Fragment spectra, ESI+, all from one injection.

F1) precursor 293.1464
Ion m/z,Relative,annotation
123.0527,0.037,C4H8N2NaO+ loss of C9H14O3
124.0368,0.012,C4H7NNaO2+ loss of C9H15NO2
145.1012,0.014,C11H13+ loss of C2H9N2NaO4
147.1169,0.014,C11H15+ loss of C2H7N2NaO4
151.0479,0.094,C5H8N2NaO2+ loss of C8H14O2
152.0318,0.118,C5H7NNaO3+ loss of C8H15NO
163.0749,0.011,C10H11O2+ loss of C3H11N2NaO2
165.1276,0.006,C11H17O+ loss of C2H5N2NaO3
169.0585,0.123,C5H10N2NaO3+ loss of C8H12O
219.1014,0.013,C13H15O3+ loss of H7N2NaO
229.1436,0.011,C12H21O4+ loss of CHN2Na
248.1253,0.018,C12H19NNaO3+ loss of CH3NO
276.1198,0.119,C13H19NNaO4+ loss of NH3
293.1467,1.000,C13H22N2NaO4+ precursor
Tentatively the lipid FA 8:1 amide of glutamine (C13H22N2O4, [M+Na]+). (p = 0.57). Retention time: 190 s.

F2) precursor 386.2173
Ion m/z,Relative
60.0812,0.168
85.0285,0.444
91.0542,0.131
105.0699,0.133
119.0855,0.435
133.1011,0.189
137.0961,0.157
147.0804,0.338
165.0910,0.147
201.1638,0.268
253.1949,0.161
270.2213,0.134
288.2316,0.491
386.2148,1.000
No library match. Ranked ion formulas (unconfirmed): C19H32NO7+ (score 0.39, explains 79%). Small ions: 137.0961 C9H13O+, 133.1011 C10H13+, 119.0855 C9H11+, 105.0699 C8H9+, 91.0542 C7H7+, 85.0285 C4H5O2+, 60.0812 C3H10N+. Retention time: 173 s.

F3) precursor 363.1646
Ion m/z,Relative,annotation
81.0700,0.070,C6H9+
85.0285,0.094,C4H5O2+
96.0443,0.319,
97.0284,0.092,C5H5O2+
109.1012,0.112,C8H13+
117.0698,0.066,C9H9+
123.1168,0.085,C9H15+
133.1012,0.137,C10H13+
141.1273,0.330,C9H17O+
151.1118,0.133,C10H15O+
159.1169,1.000,C12H15+
160.1203,0.131,
169.1223,0.522,C10H17O2+ loss of C6H10O7
185.0364,0.133,
Tentative composition C16H27O9+. (p = 0.59). Retention time: 175 s.

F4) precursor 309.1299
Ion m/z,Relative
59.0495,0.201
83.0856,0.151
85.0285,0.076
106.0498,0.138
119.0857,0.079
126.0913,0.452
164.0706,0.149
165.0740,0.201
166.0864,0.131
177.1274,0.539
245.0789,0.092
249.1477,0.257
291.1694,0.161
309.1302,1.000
Tentative composition C14H22NaO6+. This ion alone may not settle the call. Retention time: 185 s.

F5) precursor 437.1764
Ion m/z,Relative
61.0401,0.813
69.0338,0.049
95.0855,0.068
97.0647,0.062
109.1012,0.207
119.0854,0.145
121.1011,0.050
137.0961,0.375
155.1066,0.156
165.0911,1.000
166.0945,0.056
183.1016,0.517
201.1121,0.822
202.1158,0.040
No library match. Ranked ion formulas (unconfirmed): C17H29N2O11+ (score 0.78, explains 95%). Top candidate: [M+H]+ of C17H28N2O11. Assuming C17H29N2O11+: assigned ions: 201.1121 C10H17O4+, 183.1016 C10H15O3+, 165.0911 C10H13O2+, 155.1066 C9H15O2+, 137.0961 C9H13O+, 121.1011 C9H13+, 119.0854 C9H11+, 109.1012 C8H13+, 97.0647 C6H9O+, 95.0855 C7H11+, 69.0338 C4H5O+. Retention time: 175 s.

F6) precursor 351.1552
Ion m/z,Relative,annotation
70.0291,0.282,C3H4NO+
85.0285,0.394,C4H5O2+
88.0394,0.161,C3H6NO2+
130.0650,0.165,C9H8N+
133.0605,0.172,C4H9N2O3+
145.1013,0.278,C11H13+
149.0710,0.171,C8H9N2O+
176.0705,0.430,C10H10NO2+ loss of C7H13NO4
177.0660,0.153,C9H9N2O2+ loss of C8H14O4
191.1066,0.640,C12H15O2+ loss of C5H8N2O4
221.0558,0.228,C10H9N2O4+ loss of C7H14O2
305.1484,0.201,C16H21N2O4+ loss of CH2O2
333.1439,0.387,C17H21N2O5+ loss of H2O
351.1552,1.000,C17H23N2O6+ precursor
Tentative composition C17H23N2O6+. (p = 0.85). Retention time: 182 s.

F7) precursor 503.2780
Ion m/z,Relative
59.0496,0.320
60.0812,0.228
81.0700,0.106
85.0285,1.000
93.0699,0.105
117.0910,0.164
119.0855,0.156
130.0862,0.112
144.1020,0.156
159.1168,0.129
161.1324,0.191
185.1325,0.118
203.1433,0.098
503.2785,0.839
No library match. Ranked ion formulas (unconfirmed): C24H43N2O7S+ (score 0.22, explains 100%). Small ions: 161.1324 C12H17+, 159.1168 C12H15+, 144.1020 C7H14NO2+, 130.0862 C6H12NO2+, 119.0855 C9H11+, 117.0910 C6H13O2+, 93.0699 C7H9+, 85.0285 C4H5O2+, 81.0700 C6H9+, 60.0812 C3H10N+, 59.0496 C3H7O+. Retention time: 184 s.

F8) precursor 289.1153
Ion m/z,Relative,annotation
79.0544,0.156,C6H7+
81.0700,0.273,C6H9+
84.0444,0.243,C4H6NO+
105.0699,0.141,C8H9+ loss of C5H9N2NaO4
107.0856,0.179,C8H11+ loss of C5H7N2NaO4
109.0648,0.241,C7H9O+ loss of C6H9N2NaO3
121.1011,0.132,C9H13+ loss of C4H5N2NaO4
130.0499,1.000,C5H8NO3+ loss of C8H10NNaO
171.1168,0.234,
189.1271,0.184,
217.1222,0.354,
228.1048,0.190,
235.1326,0.183,
289.1157,0.505,C13H18N2NaO4+ precursor
Ion C13H18N2NaO4+, likely [M+Na]+ of C13H18N2O4; structure open. A better scan would help confirm this. (p = 0.71). Retention time: 179 s.

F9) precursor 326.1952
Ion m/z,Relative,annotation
55.0547,0.033,
60.0812,0.145,C3H10N+
67.0545,0.052,C5H7+
85.0285,0.290,C4H5O2+
93.0699,0.057,C7H9+
95.0855,0.293,C7H11+
123.0804,1.000,C8H11O+
124.0838,0.033,
144.1019,0.055,C7H14NO2+ loss of C10H14O3
145.0495,0.060,C6H9O4+ loss of C11H19NO
165.0910,0.043,C10H13O2+ loss of C7H15NO3
183.1015,0.126,C10H15O3+ loss of C7H13NO2
262.1434,0.047,C15H20NO3+ loss of C2H8O2
326.1959,0.691,C17H28NO5+ precursor
Tentatively the lipid CAR 10:3;O (C17H27NO5, [M+H]+). (p = 0.58). Retention time: 189 s.

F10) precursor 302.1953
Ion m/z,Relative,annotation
55.0547,0.076,C4H7+
60.0812,0.139,C3H10N+
61.0400,0.129,
83.0856,0.062,C6H11+
85.0284,0.093,C4H5O2+
97.1012,0.164,C7H13+
101.0235,0.043,C4H5O3+
102.0914,0.058,C5H12NO+
116.0705,0.075,C5H10NO2+ loss of C10H18O3
125.0961,0.098,C8H13O+ loss of C7H15NO4
132.1019,0.284,C6H14NO2+ loss of C9H14O3
178.1074,0.070,C7H16NO4+ loss of C8H12O
243.1228,0.077,C12H19O5+ loss of C3H9N
302.1958,1.000,C15H28NO5+ precursor
Tentatively the lipid CAR 8:1;O (C15H27NO5, [M+H]+). A better scan would help confirm this. (p = 0.55). Retention time: 176 s.

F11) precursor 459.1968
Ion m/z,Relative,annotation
61.0400,0.154,
85.0284,0.069,C4H5O2+
113.0232,0.049,C5H5O3+
117.0698,0.020,
131.0338,0.032,
141.0181,0.091,C6H5O4+
147.0804,0.053,C10H11O+
151.0753,0.041,C9H11O2+
159.0288,0.061,C6H7O5+
159.1168,1.000,C12H15+
160.1201,0.053,
187.1117,0.034,
205.1222,0.124,C13H17O2+
363.1438,0.095,C19H23O7+ loss of CH8N2O3
Tentative composition C20H31N2O10+. A better scan would help confirm this. (p = 0.69). Retention time: 182 s.

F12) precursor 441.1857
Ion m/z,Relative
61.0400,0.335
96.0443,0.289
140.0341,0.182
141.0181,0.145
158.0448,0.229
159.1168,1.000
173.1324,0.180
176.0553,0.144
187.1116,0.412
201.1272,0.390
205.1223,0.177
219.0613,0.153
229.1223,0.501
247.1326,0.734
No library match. Ranked ion formulas (unconfirmed): C20H29N2O9+ (score 0.64, explains 100%). Top candidate: [M+H]+ of C20H28N2O9. Assuming C20H29N2O9+: assigned ions: 247.1326 C15H19O3+, 229.1223 C15H17O2+, 219.0613 C7H11N2O6+, 205.1223 C13H17O2+, 201.1272 C14H17O+, 187.1116 C13H15O+, 176.0553 C6H10NO5+, 173.1324 C13H17+, 159.1168 C12H15+, 158.0448 C6H8NO4+, 141.0181 C6H5O4+, 140.0341 C6H6NO3+, 96.0443 C5H6NO+. Retention time: 180 s.

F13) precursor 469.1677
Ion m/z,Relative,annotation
122.0603,0.046,
139.0754,0.052,C8H11O2+
159.1169,0.112,C12H15+
168.0655,0.073,
180.1012,0.046,
191.1064,0.075,C12H15O2+
231.1354,0.176,C13H20NaO2+
275.1248,1.000,C14H20NaO4+ loss of C6H10O7
276.1270,0.069,
293.1354,0.918,C14H22NaO5+ loss of C6H8O6
293.1658,0.056,
294.1388,0.073,
434.1807,0.043,
469.1673,0.190,C20H30NaO11+ precursor
Tentative composition C20H30NaO11+. (p = 0.63). Retention time: 179 s.

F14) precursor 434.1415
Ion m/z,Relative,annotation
85.0285,0.068,C4H5O2+
157.0109,0.045,C4H6NaO5+
159.1167,0.029,
258.1100,0.135,C13H17NNaO3+ loss of C6H8O6
259.0912,0.020,
300.1199,0.804,C15H19NNaO4+ loss of C4H6O5
301.1236,0.076,
330.1307,0.133,C16H21NNaO5+ loss of C3H4O4
354.1317,0.031,
388.1368,0.054,C18H23NNaO7+ loss of CH2O2
398.1209,0.059,
416.1315,0.087,C19H23NNaO8+ loss of H2O
417.1141,0.032,
434.1421,1.000,C19H25NNaO9+ precursor
Ion C19H25NNaO9+, likely [M+Na]+ of C19H25NO9; structure open. (p = 0.85). Retention time: 186 s.

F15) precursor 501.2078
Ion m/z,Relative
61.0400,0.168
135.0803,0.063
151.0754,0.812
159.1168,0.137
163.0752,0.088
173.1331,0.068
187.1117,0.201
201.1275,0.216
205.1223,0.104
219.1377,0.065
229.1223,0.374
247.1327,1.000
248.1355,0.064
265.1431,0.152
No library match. Ranked ion formulas (unconfirmed): C22H33N2O11+ (score 0.38, explains 100%). Small ions: 173.1331 C13H17+, 159.1168 C12H15+, 135.0803 C9H11O+. Retention time: 181 s.

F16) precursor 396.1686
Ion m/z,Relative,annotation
55.0546,0.031,
61.0110,0.062,C2H5S+
83.0856,0.052,C6H11+
85.0285,0.139,C4H5O2+
97.1011,0.206,C7H13+
107.0855,0.027,
113.0232,0.027,
115.0576,0.055,C6H11S+
125.0960,0.388,C8H13O+
141.0181,0.027,
143.1066,0.147,C8H15O2+
203.1099,1.000,C10H19O2S+ loss of C6H11NO6
204.1133,0.046,
220.1366,0.235,C10H22NO2S+ loss of C6H8O6
Tentative composition C16H30NO8S+. (p = 0.78). Retention time: 179 s.

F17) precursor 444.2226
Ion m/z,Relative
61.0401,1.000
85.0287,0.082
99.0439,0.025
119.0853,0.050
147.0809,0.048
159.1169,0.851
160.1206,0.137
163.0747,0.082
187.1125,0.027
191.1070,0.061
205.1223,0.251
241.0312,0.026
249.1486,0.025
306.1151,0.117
Ion C21H34NO9+, likely [M+NH4]+ of C21H30O9; structure open. Some main peaks are unassigned, so the spectrum may be mixed. Retention time: 188 s.

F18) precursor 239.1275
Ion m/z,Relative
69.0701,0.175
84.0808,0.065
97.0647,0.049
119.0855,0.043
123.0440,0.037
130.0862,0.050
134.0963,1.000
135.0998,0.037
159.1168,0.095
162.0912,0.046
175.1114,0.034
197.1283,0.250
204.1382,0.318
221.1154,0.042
Composition C13H19O4+; not identified further. A better scan would help confirm this. Some main peaks are unassigned, so the spectrum may be mixed. Retention time: 182 s.

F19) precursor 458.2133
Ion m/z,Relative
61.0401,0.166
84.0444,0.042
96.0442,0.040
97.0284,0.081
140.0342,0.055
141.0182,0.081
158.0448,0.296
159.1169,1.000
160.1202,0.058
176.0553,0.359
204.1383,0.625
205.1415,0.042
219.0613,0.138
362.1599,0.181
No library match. Ranked ion formulas (unconfirmed): C20H32N3O9+ (score 0.22, explains 98%). Small ions: 159.1169 C12H15+, 158.0448 C6H8NO4+, 141.0182 C6H5O4+, 140.0342 C6H6NO3+, 97.0284 C5H5O2+. Retention time: 174 s.

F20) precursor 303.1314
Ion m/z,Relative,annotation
67.0545,0.266,C5H7+
81.0701,0.589,C6H9+
84.0444,0.310,C4H6NO+
85.0285,0.319,C4H5O2+
122.0271,0.403,
130.0499,0.984,C5H8NO3+ loss of C11H11NO
162.0220,0.589,
164.0377,0.289,
180.1018,1.000,C10H14NO2+ loss of C6H5NO2
203.1429,0.343,C14H19O+ loss of C2N2O3
221.1177,0.470,C13H17O3+ loss of C3H2N2O
256.0946,0.681,
257.1003,0.249,
257.1282,0.732,C15H17N2O2+ loss of CH2O2
Tentative composition C16H19N2O4+. (p = 0.60). Retention time: 202 s.

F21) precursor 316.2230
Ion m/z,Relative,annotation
55.0547,0.066,C4H7+
83.0605,0.088,C4H7N2+
84.0445,0.248,C4H6NO+
84.0809,0.051,C5H10N+
97.1012,0.142,C7H13+
101.0709,0.214,C4H9N2O+
113.0960,0.041,C7H13O+
125.0961,0.300,C8H13O+ loss of C7H17N3O3
129.0658,0.376,C5H9N2O2+ loss of C10H21NO2
130.0499,1.000,C5H8NO3+ loss of C10H22N2O
142.1227,0.137,C8H16NO+ loss of C7H14N2O3
147.0764,0.427,C5H11N2O3+ loss of C10H19NO
254.1383,0.098,
271.1648,0.314,C13H23N2O4+ loss of C2H7N
Ion C15H30N3O4+, likely [M+NH4]+ of C15H26N2O4; structure open. Class: Carboxylic acids and derivatives. (p = 0.77). Retention time: 189 s.

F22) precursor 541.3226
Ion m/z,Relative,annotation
55.0547,0.058,C4H7+
83.0604,0.083,C4H7N2+
84.0445,0.243,C4H6NO+
97.1012,0.124,C7H13+
101.0709,0.207,C4H9N2O+
125.0961,0.292,C8H13O+
129.0658,0.356,C5H9N2O2+
130.0499,1.000,C5H8NO3+
142.1227,0.130,C8H16NO+
147.0764,0.440,C5H11N2O3+
253.1544,0.041,C13H21N2O3+
254.1384,0.127,C13H20NO4+
271.1648,0.483,C13H23N2O4+
272.1683,0.032,
Tentative composition C26H45N4O8+. Class: Carboxylic acids and derivatives. (p = 0.85). Retention time: 189 s.

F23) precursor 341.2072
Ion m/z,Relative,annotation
60.0812,0.215,C3H10N+
69.0702,0.443,C5H9+
72.0810,0.052,C4H10N+
85.0285,0.799,C4H5O2+
93.0701,0.066,C7H9+
119.0857,0.047,C9H11+
121.1011,0.070,C9H13+
133.1012,0.052,C10H13+
135.0806,0.056,C9H11O+
144.1020,0.119,C7H14NO2+ loss of C10H15NO3
163.0756,0.048,C10H11O2+ loss of C7H18N2O3
276.1279,0.050,
277.1412,0.059,
341.2079,1.000,C17H29N2O5+ precursor
Ion C17H29N2O5+, likely [M+H]+ of C17H28N2O5; structure open. (p = 0.71). Retention time: 178 s.

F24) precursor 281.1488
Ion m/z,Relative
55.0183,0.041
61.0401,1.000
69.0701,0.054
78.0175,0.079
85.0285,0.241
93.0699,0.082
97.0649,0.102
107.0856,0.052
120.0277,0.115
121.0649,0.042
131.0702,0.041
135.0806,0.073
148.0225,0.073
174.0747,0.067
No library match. Ranked ion formulas (unconfirmed): C14H21N2O4+ (score 0.29, explains 77%). Small ions: 135.0806 C9H11O+, 107.0856 C8H11+, 97.0649 C6H9O+, 93.0699 C7H9+, 85.0285 C4H5O2+, 69.0701 C5H9+. Retention time: 177 s.

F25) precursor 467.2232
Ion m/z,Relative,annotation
93.0699,0.146,C7H9+
99.0805,0.111,C6H11O+
107.0855,0.120,C8H11+
113.0961,0.205,C7H13O+
121.1012,0.107,C9H13+
135.1168,0.124,C10H15+
149.1325,1.000,C11H17+
165.0911,0.762,C10H13O2+
167.1430,0.140,C11H19O+
177.1273,0.188,C12H17O+
188.0110,0.113,
195.1379,0.373,C12H19O2+
213.1486,0.327,C12H21O3+
231.1590,0.196,C12H23O4+
Tentative composition C19H35N2O11+. (p = 0.77). Retention time: 198 s.

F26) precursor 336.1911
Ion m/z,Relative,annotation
81.0700,0.053,C6H9+
85.0285,0.129,C4H5O2+
86.0965,0.711,C5H12N+
114.0662,0.750,C4H8N3O+
120.0808,1.000,C8H10N+
126.0220,0.077,
133.1013,0.059,C10H13+
191.1064,0.059,C12H15O2+ loss of C5H11N3O2
223.1079,0.197,C11H15N2O3+ loss of C6H11NO
233.1648,0.396,C14H21N2O+ loss of C3H5NO3
251.1059,0.084,
261.1589,0.091,C15H21N2O2+ loss of C2H5NO2
295.0949,0.068,
336.1902,0.134,C17H26N3O4+ precursor
[M+H]+ of C17H25N3O4; a weak lead is Leu-Phe-Gly, CC(C)CC(N)C(=O)NC(Cc1ccccc1)C(=O)NCC(=O)O or something close to it. Class: Polypeptides. (p = 0.51). Retention time: 184 s.
Possible structures for C17H25N3O4 [M+H]+ (probability): Leu-Phe-Gly, CC(C)CC(N)C(=O)NC(Cc1ccccc1)C(=O)NCC(=O)O (0.20); none of these (0.80)

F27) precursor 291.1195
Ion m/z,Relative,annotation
67.0546,0.108,C5H7+
81.0700,0.180,C6H9+
95.0857,0.118,C7H11+ loss of C7H9NaO5
99.0441,0.210,C5H7O2+ loss of C9H13NaO3
109.1012,0.411,C8H13+ loss of C6H7NaO5
111.0805,0.109,C7H11O+ loss of C7H9NaO4
122.0270,0.334,
133.1010,0.179,C10H13+ loss of C4H7NaO5
151.1118,0.111,C10H15O+ loss of C4H5NaO4
203.0704,0.225,C12H11O3+ loss of C2H9NaO2
219.1384,0.130,
229.1203,0.147,C13H18NaO2+ loss of CH2O3
273.1094,1.000,C14H18NaO4+ loss of H2O
291.1199,0.351,C14H20NaO5+ precursor
Tentative composition C14H20NaO5+. (p = 0.83). Retention time: 201 s.

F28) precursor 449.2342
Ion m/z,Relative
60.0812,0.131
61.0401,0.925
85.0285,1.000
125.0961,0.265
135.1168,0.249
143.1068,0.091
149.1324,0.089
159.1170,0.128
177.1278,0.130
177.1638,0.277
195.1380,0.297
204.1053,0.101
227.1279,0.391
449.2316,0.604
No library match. Formula: undetermined. Small ions: 159.1170 C12H15+, 149.1324 C11H17+, 143.1068 C8H15O2+, 135.1168 C10H15+, 125.0961 C8H13O+, 85.0285 C4H5O2+, 60.0812 C3H10N+. Retention time: 200 s.

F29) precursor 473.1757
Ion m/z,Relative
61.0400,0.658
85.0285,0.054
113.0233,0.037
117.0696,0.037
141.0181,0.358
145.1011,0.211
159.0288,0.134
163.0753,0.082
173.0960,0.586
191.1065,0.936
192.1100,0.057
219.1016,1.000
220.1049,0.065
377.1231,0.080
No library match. Ranked ion formulas (unconfirmed): C20H29N2O11+ (score 0.65, explains 98%). Assuming C20H29N2O11+: peaks explained: 377.1231 C19H21O8+, 219.1016 C13H15O3+, 191.1065 C12H15O2+, 173.0960 C12H13O+, 163.0753 C10H11O2+, 159.0288 C6H7O5+, 145.1011 C11H13+, 141.0181 C6H5O4+, 85.0285 C4H5O2+. Retention time: 189 s.

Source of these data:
Organism: Homo sapiens
Acquired on: Q Exactive
Material: urine
Method: C18 RP-UHPLC, positive mode, Q Exactive
Dataset: IIN - Seed Urine Data
